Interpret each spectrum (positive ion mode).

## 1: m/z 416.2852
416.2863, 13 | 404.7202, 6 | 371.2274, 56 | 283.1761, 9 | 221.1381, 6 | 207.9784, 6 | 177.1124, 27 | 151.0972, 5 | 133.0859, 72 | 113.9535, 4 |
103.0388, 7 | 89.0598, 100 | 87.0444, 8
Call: Likely formula C18H38O9 ([M+NH4]+, ion C18H42NO9+). Class: Organooxygen compounds. Eluted at 2.4 min.
Fragment ions: 87.0444: C4H7O2+; 89.0598: C4H9O2+; 103.0388: C4H7O3+; 133.0859: C6H13O3+; 151.0972: C6H15O4+; 177.1124: C8H17O4+; 221.1381: C10H21O5+ loss of C8H21NO4; 283.1761: C12H27O7+ loss of C6H15NO2; 371.2274: C16H35O9+ loss of C2H7N; 416.2863: C18H42NO9+ precursor
Chance of each structure for C18H38O9 [M+NH4]+: 41% 3,6,9,12,15,18,21,24-octaoxahexacosan-1-ol, CCOCCOCCOCCOCCOCCOCCOCCOCCO; 59% not listed

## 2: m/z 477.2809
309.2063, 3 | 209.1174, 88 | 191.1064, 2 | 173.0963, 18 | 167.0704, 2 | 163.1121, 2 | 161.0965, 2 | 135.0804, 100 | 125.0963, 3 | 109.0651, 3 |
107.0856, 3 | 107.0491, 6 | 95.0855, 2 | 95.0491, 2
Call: Low-mass fragments fit 135.0804 C9H11O+, 107.0491 C7H7O+. Eluted at 5.1 min.

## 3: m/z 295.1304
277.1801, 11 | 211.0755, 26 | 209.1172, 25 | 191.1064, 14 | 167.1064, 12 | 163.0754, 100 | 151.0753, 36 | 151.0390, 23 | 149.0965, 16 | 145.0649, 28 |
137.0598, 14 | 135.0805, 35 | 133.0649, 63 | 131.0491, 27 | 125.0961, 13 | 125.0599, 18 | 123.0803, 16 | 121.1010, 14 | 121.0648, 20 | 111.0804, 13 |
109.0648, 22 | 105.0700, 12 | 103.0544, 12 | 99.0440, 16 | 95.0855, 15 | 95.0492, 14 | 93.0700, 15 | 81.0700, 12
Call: Formula candidates: C12H24O6P+ (score 0.41, explains 95%). Low-mass fragments fit 149.0965 C10H13O+, 135.0805 C9H11O+, 125.0961 C8H13O+, 125.0599 C7H9O2+, 123.0803 C8H11O+, 121.1010 C9H13+, 121.0648 C8H9O+, 111.0804 C7H11O+, 109.0648 C7H9O+, 105.0700 C8H9+, 103.0544 C8H7+, 99.0440 C5H7O2+, 95.0855 C7H11+, 95.0492 C6H7O+, 93.0700 C7H9+, 81.0700 C6H9+. Eluted at 3.0 min.

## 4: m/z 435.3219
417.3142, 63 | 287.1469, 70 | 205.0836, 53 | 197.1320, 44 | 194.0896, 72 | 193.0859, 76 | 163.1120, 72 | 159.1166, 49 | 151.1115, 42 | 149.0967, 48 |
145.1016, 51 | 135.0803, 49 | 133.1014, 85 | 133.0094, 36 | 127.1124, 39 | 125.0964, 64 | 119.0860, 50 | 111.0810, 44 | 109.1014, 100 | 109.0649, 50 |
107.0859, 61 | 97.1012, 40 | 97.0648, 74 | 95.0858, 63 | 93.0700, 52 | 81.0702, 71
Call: Ion formula probably C25H43N2O4+. Eluted at 5.5 min.
Fragment ions: 81.0702: C6H9+; 93.0700: C7H9+; 95.0858: C7H11+; 97.0648: C6H9O+; 97.1012: C7H13+; 107.0859: C8H11+; 109.0649: C7H9O+; 109.1014: C8H13+; 111.0810: C7H11O+; 119.0860: C9H11+; 125.0964: C8H13O+; 127.1124: C8H15O+; 133.1014: C10H13+; 135.0803: C9H11O+; 145.1016: C11H13+; 149.0967: C10H13O+; 151.1115: C10H15O+; 159.1166: C12H15+; 163.1120: C11H15O+; 193.0859: C11H13O3+; 197.1320: C15H17+

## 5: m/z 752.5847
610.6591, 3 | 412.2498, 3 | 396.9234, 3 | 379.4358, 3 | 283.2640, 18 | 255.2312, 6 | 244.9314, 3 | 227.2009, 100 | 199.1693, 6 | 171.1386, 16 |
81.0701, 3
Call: Formula candidates: C47H78NO6+ (score 0.26, explains 79%). Low-mass fragments fit 171.1386 C10H19O2+. Eluted at 8.8 min.

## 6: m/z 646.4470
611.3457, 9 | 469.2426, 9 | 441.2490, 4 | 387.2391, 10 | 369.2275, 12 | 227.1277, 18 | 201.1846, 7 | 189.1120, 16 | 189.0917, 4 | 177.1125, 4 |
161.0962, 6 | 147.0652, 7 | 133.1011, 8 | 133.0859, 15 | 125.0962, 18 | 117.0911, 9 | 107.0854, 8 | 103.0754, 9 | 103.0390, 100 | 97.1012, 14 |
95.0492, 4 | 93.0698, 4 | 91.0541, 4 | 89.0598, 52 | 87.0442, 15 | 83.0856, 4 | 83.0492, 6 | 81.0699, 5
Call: Formula candidates: C34H65NO8P+ (score 0.14, explains 92%). Low-mass fragments fit 147.0652 C6H11O4+, 133.1011 C10H13+, 133.0859 C6H13O3+, 125.0962 C8H13O+, 117.0911 C6H13O2+, 107.0854 C8H11+, 103.0754 C5H11O2+, 103.0390 C4H7O3+, 97.1012 C7H13+, 89.0598 C4H9O2+, 87.0442 C4H7O2+, 83.0492 C5H7O+. Often a marker: 133.0859 (polyethylene glycol unit), 89.0598 (polyethylene glycol unit); isomers are possible. Eluted at 5.3 min.

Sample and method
Study organism: Homo sapiens
Instrument: Q Exactive
Study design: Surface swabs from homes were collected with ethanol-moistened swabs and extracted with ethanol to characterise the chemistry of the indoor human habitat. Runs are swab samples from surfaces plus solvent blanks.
Run details: extract: ethanol; material: surface swab; setting: house
Project: Homechem LCMS data
Keywords: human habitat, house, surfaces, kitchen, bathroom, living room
